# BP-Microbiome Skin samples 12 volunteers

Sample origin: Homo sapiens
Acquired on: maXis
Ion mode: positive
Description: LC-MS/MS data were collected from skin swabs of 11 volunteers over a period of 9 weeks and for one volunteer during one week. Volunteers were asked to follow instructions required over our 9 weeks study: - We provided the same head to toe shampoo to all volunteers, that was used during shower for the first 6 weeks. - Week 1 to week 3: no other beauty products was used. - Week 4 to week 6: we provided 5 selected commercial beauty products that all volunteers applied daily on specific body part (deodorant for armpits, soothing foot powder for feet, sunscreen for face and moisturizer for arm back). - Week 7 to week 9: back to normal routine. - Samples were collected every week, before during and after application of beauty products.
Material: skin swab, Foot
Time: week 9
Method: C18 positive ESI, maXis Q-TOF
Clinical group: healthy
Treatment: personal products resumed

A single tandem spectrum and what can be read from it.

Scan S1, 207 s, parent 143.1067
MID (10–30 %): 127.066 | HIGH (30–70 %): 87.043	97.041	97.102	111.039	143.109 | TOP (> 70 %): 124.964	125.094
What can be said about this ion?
C8H15O2+; most likely C8H14O2 as [M+H]+. No structure assigned.
